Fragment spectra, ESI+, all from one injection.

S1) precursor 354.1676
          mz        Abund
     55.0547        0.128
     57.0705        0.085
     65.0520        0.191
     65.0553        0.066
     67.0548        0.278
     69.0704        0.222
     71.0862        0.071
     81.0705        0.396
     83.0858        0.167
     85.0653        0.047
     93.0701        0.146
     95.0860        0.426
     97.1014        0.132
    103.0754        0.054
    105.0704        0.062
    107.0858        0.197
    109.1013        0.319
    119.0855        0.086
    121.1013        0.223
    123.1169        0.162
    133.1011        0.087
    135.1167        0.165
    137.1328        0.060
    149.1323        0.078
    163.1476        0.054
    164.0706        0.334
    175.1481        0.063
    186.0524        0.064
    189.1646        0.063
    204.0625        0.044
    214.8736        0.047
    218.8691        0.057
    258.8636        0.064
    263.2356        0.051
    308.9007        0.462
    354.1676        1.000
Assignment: Low-mass fragments fit 109.1013 C8H13+, 95.0860 C7H11+, 81.0705 C6H9+, 69.0704 C5H9+, 67.0548 C5H7+. No confident formula. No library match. Observed at 371 s.

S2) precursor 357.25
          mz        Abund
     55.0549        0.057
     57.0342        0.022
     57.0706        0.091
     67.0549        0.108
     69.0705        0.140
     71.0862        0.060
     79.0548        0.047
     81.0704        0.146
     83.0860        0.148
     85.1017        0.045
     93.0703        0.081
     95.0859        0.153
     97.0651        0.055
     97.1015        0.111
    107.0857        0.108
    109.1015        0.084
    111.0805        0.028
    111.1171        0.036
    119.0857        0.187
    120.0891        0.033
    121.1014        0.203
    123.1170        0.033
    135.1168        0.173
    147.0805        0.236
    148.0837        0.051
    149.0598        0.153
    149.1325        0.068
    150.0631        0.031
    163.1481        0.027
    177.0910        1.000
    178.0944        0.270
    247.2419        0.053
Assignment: Low-mass fragments fit 119.0857 C9H11+, 95.0859 C7H11+, 83.0860 C6H11+, 81.0704 C6H9+, 69.0705 C5H9+. No confident formula. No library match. Observed at 367 s.

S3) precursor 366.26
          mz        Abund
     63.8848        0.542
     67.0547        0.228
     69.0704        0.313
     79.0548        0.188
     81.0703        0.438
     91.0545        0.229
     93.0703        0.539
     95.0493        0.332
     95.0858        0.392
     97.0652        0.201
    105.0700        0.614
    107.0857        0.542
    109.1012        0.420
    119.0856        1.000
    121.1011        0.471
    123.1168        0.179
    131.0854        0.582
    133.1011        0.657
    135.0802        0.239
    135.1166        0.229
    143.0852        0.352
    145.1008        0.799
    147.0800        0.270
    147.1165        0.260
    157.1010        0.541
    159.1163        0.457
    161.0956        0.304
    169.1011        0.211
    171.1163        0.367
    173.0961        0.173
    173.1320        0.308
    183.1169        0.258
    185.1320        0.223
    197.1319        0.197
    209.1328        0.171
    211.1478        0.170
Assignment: Low-mass fragments fit 157.1010 C12H13+, 131.0854 C10H11+, 119.0856 C9H11+, 107.0857 C8H11+, 105.0700 C8H9+. No confident formula. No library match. Observed at 383 s.

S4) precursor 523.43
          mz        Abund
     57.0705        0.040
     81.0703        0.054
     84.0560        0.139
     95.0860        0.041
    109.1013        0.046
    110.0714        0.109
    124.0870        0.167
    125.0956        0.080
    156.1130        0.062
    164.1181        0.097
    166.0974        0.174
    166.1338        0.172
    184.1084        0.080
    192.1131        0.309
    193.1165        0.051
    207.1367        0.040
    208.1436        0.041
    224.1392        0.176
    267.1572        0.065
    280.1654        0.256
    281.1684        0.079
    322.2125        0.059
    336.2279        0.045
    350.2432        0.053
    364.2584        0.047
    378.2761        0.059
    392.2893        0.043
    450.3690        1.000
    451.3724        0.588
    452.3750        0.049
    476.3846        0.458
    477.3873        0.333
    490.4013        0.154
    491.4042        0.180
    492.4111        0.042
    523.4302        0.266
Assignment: Low-mass fragments fit 166.1338 C9H16N3+, 166.0974 C8H12N3O+, 124.0870 C6H10N3+, 110.0714 C5H8N3+, 84.0560 C3H6N3+. No confident formula. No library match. Observed at 417 s.

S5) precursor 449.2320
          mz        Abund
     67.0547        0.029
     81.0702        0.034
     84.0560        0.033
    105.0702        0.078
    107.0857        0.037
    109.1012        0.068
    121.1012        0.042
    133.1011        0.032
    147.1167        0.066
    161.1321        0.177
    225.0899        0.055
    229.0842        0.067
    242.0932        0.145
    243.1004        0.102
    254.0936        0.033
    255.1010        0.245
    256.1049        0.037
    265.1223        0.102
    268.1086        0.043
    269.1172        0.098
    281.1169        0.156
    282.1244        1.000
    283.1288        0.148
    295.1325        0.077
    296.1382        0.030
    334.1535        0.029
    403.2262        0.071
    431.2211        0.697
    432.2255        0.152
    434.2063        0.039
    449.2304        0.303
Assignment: Low-mass fragments fit 147.1167 C11H15+, 109.1012 C8H13+, 105.0702 C8H9+. No confident formula. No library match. Observed at 400 s.

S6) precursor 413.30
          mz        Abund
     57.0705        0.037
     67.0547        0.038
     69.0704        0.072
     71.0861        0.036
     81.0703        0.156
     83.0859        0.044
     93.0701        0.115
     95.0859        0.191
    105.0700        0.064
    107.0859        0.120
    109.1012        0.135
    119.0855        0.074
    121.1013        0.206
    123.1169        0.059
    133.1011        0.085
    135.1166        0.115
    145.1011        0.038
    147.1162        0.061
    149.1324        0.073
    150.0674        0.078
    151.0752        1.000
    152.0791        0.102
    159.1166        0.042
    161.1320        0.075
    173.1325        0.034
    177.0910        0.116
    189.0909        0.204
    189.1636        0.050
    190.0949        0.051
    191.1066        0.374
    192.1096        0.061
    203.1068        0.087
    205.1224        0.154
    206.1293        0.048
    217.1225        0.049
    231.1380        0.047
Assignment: Low-mass fragments fit 109.1012 C8H13+, 107.0859 C8H11+, 95.0859 C7H11+, 93.0701 C7H9+, 81.0703 C6H9+. No confident formula. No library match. Observed at 430 s.

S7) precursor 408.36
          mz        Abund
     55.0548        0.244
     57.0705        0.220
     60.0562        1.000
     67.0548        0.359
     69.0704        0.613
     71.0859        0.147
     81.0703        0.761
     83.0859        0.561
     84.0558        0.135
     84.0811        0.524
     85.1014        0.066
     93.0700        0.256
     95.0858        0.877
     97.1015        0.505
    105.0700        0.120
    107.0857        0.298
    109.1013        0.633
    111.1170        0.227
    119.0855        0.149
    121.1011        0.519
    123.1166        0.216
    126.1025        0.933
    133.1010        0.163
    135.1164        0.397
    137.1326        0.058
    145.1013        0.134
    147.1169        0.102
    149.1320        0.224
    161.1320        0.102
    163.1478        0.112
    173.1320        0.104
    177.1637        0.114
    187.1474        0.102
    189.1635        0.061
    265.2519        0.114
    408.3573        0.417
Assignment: Low-mass fragments fit 126.1025 C6H12N3+, 109.1013 C8H13+, 95.0858 C7H11+, 81.0703 C6H9+, 69.0704 C5H9+. No confident formula. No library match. Observed at 388 s.

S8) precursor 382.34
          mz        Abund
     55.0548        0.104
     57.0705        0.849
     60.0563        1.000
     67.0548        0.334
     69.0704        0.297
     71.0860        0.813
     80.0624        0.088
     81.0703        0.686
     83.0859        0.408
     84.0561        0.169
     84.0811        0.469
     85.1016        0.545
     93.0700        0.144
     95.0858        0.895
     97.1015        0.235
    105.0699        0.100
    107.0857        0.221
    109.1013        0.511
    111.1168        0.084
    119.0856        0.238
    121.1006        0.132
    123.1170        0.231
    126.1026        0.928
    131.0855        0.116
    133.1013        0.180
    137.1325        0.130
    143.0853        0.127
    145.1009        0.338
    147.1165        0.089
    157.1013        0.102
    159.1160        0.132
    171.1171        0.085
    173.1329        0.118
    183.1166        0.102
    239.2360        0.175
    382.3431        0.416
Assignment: Low-mass fragments fit 126.1026 C6H12N3+, 95.0858 C7H11+, 85.1016 C6H13+, 81.0703 C6H9+, 71.0860 C5H11+. No confident formula. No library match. Observed at 384 s.

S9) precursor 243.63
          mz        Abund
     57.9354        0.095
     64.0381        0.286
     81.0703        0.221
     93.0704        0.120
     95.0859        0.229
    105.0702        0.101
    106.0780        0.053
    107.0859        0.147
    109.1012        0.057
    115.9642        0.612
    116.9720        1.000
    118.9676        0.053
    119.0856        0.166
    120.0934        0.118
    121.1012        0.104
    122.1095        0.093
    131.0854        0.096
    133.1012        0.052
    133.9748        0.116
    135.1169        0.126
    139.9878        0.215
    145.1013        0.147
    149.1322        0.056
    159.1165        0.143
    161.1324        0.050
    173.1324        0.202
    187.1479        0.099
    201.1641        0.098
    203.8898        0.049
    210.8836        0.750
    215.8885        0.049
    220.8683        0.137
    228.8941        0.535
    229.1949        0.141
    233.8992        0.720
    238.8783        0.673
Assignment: No confident formula. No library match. Observed at 384 s.

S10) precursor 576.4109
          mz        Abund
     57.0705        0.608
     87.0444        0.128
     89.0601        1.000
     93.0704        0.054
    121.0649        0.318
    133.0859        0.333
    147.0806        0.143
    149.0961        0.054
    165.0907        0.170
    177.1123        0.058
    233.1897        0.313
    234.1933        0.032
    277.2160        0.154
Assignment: Low-mass fragments fit 149.0961 C10H13O+, 121.0649 C8H9O+, 93.0704 C7H9+, 89.0601 C4H9O2+, 87.0444 C4H7O2+. Possible markers: 89.0601 (polyethylene glycol unit). No confident formula. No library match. Observed at 360 s.

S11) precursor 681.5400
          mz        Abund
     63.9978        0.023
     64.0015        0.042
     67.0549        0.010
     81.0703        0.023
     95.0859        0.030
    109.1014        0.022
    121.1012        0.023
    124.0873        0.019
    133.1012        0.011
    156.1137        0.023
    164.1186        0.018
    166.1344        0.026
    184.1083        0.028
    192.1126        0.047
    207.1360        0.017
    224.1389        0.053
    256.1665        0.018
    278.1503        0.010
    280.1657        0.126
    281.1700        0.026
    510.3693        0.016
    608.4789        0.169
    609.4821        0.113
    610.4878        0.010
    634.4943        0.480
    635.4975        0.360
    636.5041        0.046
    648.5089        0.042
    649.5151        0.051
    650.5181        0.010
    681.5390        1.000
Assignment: Low-mass fragments fit 166.1344 C9H16N3+, 95.0859 C7H11+. No confident formula. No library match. Observed at 440 s.

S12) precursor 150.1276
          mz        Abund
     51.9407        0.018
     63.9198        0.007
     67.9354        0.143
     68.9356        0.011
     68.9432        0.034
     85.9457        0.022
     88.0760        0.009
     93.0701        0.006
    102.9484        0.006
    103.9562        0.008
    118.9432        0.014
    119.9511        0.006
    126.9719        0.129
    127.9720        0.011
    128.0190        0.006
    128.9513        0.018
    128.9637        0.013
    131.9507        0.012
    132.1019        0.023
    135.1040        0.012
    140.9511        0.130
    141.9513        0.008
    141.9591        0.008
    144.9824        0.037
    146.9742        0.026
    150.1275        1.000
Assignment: No confident formula. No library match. Observed at 412 s.

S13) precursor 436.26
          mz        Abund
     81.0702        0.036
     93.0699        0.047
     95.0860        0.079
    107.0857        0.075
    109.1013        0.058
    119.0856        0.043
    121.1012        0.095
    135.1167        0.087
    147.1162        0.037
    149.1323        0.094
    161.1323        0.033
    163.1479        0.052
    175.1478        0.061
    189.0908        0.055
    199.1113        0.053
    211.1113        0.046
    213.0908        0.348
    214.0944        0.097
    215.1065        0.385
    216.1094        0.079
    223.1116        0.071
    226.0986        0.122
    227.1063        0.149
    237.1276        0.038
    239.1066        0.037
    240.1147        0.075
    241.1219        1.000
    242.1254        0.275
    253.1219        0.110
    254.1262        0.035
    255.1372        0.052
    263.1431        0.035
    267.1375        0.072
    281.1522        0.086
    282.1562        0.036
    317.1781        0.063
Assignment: Low-mass fragments fit 163.1479 C12H19+, 149.1323 C11H17+, 109.1013 C8H13+, 107.0857 C8H11+, 95.0860 C7H11+. No confident formula. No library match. Observed at 393 s.

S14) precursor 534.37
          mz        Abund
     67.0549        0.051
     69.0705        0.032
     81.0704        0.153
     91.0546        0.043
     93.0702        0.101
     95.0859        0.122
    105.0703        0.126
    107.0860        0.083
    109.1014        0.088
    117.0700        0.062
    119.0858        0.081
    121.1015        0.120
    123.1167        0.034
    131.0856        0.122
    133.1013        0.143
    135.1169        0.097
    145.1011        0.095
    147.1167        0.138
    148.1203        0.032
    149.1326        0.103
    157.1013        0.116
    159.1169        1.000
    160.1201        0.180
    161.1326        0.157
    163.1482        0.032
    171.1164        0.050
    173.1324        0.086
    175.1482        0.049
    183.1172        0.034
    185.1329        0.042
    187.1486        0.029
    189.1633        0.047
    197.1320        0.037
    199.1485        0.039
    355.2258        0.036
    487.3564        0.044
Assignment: Low-mass fragments fit 161.1326 C12H17+, 159.1169 C12H15+, 147.1167 C11H15+, 105.0703 C8H9+, 81.0704 C6H9+. No confident formula. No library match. Observed at 415 s.

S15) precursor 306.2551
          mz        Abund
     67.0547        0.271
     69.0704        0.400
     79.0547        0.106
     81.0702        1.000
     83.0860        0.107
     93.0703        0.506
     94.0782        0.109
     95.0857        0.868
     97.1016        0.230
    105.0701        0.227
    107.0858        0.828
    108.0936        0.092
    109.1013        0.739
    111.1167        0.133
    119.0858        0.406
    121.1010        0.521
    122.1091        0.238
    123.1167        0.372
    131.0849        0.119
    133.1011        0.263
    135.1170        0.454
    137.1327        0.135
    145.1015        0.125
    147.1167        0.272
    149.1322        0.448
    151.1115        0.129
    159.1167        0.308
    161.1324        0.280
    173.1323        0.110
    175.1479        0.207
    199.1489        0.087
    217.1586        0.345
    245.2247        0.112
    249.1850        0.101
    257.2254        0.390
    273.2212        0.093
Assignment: Low-mass fragments fit 109.1013 C8H13+, 107.0858 C8H11+, 95.0857 C7H11+, 93.0703 C7H9+, 81.0702 C6H9+. No confident formula. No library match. Observed at 385 s.

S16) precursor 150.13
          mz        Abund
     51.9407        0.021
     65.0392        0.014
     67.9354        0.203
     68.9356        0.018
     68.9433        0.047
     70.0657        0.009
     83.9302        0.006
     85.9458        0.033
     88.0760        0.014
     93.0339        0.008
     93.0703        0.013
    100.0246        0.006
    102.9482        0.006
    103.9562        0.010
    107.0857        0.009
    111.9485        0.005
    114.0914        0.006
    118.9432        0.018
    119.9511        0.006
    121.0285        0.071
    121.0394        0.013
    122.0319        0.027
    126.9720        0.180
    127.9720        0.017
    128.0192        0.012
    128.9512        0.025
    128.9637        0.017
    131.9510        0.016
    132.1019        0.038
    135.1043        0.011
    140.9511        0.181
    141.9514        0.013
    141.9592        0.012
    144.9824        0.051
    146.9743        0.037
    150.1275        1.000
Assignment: Low-mass fragments fit 93.0703 C7H9+, 65.0392 C5H5+. No confident formula. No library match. Observed at 363 s.

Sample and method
Organism or sample type: Euphorbiaceae
Acquired on: Q-Exactive Plus
Study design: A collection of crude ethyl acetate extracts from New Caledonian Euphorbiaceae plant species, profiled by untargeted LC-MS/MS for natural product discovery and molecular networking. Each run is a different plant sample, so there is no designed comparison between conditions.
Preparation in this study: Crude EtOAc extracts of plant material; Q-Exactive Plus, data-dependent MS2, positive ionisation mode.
Method: Q-Exactive Plus, ddMS2, positive mode
Setting: New Caledonia
Extract: ethyl acetate
Material: plant crude extract
Dataset: New Caledonian Euphorbiaceae part1
Accession: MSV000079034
